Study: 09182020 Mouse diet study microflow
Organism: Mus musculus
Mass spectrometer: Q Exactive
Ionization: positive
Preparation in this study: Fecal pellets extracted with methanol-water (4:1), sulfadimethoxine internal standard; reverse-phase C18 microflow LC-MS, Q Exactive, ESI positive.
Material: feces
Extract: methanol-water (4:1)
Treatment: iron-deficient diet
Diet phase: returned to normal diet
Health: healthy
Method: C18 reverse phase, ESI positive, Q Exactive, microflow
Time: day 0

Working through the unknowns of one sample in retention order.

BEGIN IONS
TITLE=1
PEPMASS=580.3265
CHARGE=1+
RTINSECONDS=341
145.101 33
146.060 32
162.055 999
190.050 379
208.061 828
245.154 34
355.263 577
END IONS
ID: Formula candidates: C34H46NO7+ 0.80. Under C34H46NO7+: peaks explained: 355.263 C24H35O2+, 208.061 C10H10NO4+, 190.050 C10H8NO3+, 162.055 C9H8NO2+.

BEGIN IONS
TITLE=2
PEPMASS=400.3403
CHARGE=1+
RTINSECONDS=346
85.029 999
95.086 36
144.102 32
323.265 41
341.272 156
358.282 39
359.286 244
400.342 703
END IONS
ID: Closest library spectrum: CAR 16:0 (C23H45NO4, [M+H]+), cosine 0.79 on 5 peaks; too weak to name it. Fragments with one fitting formula: 85.029 C4H5O2+.

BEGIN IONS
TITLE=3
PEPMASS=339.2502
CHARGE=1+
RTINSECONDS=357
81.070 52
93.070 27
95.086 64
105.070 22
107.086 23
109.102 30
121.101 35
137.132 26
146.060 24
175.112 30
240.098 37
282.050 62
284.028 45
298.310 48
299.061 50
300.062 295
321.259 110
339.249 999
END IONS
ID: Fragments with one fitting formula: 137.132 C10H17+, 109.102 C8H13+, 107.086 C8H11+, 105.070 C8H9+, 95.086 C7H11+, 93.070 C7H9+, 81.070 C6H9+.

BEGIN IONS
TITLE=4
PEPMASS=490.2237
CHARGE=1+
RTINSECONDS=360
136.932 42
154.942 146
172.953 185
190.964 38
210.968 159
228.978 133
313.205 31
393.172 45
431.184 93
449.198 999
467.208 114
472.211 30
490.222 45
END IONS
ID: Formula candidates: C24H37NNaO6S+ 0.34.

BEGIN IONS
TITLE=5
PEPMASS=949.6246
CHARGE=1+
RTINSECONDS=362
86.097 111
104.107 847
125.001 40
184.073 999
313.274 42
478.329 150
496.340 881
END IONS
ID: Fragments with one fitting formula: 104.107 C5H14NO+, 86.097 C5H12N+. Commonly read as 104.107 (choline), though other structures fit.

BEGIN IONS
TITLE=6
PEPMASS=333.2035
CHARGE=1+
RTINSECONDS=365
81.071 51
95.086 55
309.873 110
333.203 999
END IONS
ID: Composition C18H30NaO4+; not identified further. Another ion of the same compound would help confirm this.

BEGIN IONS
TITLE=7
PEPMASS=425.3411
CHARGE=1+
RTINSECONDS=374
81.071 90 C6H9+
93.070 62 C7H9+
95.086 117 C7H11+
107.086 60 C8H11+
109.102 126 C8H13+
121.101 87
123.117 90 C9H15+
135.117 71 C10H15+
149.096 850 C10H13O+
149.132 70 C11H17+
151.076 78 C9H11O2+
175.112 225 C12H15O+
189.127 999 C13H17O+
201.127 64 C14H17O+
203.143 138 C14H19O+
215.143 59 C15H19O+
229.159 54 C16H21O+ (loss of C13H24O)
425.342 290 precursor
END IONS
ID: Tentatively alpha-Tocotrienol, CC(C)=CCCC(C)=CCCC(C)=CCCC1(C)CCc2c(C)c(O)c(C)c(C)c2O1 or a related isomer (C29H44O2, [M+H]+). Class: Prenol lipids.
Structure candidates for C29H44O2 [M+H]+, most likely first: 42% alpha-Tocotrienol, CC(C)=CCCC(C)=CCCC(C)=CCCC1(C)CCc2c(C)c(O)c(C)c(C)c2O1; 10% CC(=CCCC(C)=CCCC(C)=CCCC1(C)CCc2c(C)cc(C)c(C)c2O1)CO (in silico); 48% none of these

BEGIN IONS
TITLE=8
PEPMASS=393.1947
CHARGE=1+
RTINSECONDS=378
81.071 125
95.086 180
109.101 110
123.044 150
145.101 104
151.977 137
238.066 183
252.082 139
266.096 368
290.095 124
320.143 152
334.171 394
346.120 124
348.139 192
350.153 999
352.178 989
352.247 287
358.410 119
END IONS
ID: Mass differences fit C2H7N to 348.139. Fragments with one fitting formula: 145.101 C11H13+, 109.101 C8H13+, 95.086 C7H11+, 81.071 C6H9+.

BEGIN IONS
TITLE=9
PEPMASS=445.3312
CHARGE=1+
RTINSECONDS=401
81.071 67 C6H9+
93.071 48 C7H9+
95.086 83 C7H11+
107.086 58 C8H11+
109.102 150 C8H13+
121.102 48
123.117 54 C9H15+
127.112 48 C8H15O+
135.117 114 C10H15+
151.075 999 C9H11O2+
152.079 63
177.091 95 C11H13O2+
189.091 67 C12H13O2+
191.107 421 C12H15O2+
192.110 51
203.180 51 C15H23+
205.123 211 C13H17O2+
427.315 180
END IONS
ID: Ion C28H45O4+, likely [M+H]+ of C28H44O4; structure open. Class: Prenol lipids.

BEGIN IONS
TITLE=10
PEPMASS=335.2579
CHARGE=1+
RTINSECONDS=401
79.055 244 C6H7+
81.071 499 C6H9+
93.070 234 C7H9+
95.086 459 C7H11+
105.070 92 C8H9+
107.086 140 C8H11+
109.101 236 C8H13+
119.086 85 C9H11+
121.102 223
123.117 106 C9H15+
135.117 86 C10H15+
147.116 63
149.133 82 C11H17+ (loss of C10H18O3)
161.132 84 C12H17+ (loss of C9H18O3)
163.149 64 C12H19+ (loss of C9H16O3)
243.211 87 C18H27+ (loss of C3H8O3)
261.221 80
335.259 999 precursor
END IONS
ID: Tentatively the lipid MG 18:3 (C21H36O4, [M+H-H2O]+).

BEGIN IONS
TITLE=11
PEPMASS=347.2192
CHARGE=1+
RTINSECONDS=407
151.076 172 C9H11O2+ (loss of C10H21NaO2)
206.792 26
269.263 28
283.161 64
320.654 32
347.220 999 precursor
END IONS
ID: Ion formula probably C19H32NaO4+. Another ion of the same compound would help confirm this.

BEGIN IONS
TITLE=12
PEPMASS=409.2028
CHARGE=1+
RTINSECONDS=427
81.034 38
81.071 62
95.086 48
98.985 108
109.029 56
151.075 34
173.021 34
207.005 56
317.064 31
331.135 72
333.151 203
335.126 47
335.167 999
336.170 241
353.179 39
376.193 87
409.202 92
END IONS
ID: Fragments with one fitting formula: 109.029 C6H5O2+, 81.071 C6H9+.

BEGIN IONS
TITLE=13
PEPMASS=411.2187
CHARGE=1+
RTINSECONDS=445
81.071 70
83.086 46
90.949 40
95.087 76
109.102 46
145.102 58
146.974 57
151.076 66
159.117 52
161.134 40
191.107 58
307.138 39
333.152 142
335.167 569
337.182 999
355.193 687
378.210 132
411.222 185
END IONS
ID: Fragments with one fitting formula: 159.117 C12H15+, 151.076 C9H11O2+, 145.102 C11H13+, 81.071 C6H9+.

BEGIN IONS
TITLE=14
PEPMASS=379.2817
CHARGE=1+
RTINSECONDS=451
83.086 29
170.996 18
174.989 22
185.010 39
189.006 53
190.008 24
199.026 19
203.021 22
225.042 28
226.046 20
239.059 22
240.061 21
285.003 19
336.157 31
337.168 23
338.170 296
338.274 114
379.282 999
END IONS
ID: Composition C21H40NaO4+; not identified further. Another ion of the same compound would help confirm this.

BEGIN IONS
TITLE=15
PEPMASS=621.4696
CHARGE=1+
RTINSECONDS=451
176.994 19
265.009 44
283.019 59
307.226 16 C17H32NaO3+
337.235 180 C18H34NaO4+
339.289 52 C19H40NaO3+
356.778 13
441.238 88
518.111 14
621.471 999 precursor
END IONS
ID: Ion formula probably C35H66NaO7+.
